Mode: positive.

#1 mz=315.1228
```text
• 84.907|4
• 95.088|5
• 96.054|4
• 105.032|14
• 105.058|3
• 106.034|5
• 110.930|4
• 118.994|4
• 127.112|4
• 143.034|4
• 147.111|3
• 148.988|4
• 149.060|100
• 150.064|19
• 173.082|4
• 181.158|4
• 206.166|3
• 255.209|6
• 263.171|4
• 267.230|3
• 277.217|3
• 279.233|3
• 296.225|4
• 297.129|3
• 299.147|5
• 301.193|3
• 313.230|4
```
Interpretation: [M+H]+ of C18H18O5; probably Diethylene glycol dibenzoate, O=C(OCCOCCOC(=O)c1ccccc1)c1ccccc1 or a near isomer. Estimated probability 0.74. Retention 7.6 min.
Possible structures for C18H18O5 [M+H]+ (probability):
  Diethylene glycol dibenzoate, O=C(OCCOCCOC(=O)c1ccccc1)c1ccccc1, p=0.43
  none of these, p=0.57

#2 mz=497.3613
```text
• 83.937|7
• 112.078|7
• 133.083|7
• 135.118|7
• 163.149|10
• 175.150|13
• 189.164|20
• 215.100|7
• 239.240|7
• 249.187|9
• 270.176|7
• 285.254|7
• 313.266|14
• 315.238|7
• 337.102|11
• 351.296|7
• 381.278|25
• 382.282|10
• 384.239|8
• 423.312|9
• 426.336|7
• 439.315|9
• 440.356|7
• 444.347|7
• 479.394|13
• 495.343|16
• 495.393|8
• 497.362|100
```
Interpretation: Ion formula probably C30H50NaO4+. Another ion of the same compound would help confirm this. Retention 7.6 min.

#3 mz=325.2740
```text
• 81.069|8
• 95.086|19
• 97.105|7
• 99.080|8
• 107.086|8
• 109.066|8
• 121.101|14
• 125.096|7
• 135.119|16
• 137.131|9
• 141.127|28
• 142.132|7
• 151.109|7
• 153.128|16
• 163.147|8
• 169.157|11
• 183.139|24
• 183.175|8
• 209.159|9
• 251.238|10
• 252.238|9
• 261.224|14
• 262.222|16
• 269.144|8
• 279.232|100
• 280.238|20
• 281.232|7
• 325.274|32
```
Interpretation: Neutral losses: C2H6O to 279.232. Main product ions: 279.232 C18H31O2+, 183.139 C11H19O2+, 141.127 C9H17O+, 95.086 C7H11+. Tentatively the lipid FA 18:2;O ethyl ester (C20H36O3, [M+H]+). Estimated probability 0.54. Retention 7.6 min.

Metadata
Species: Homo sapiens
Instrument: maXis
Preparation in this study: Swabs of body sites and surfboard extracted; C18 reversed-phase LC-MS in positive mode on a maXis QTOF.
Method: C18 reversed phase, positive mode, maXis
Material: skin swab: Eye
Study: Surferbiome Ireland
Tags: surfer, american gut
Repository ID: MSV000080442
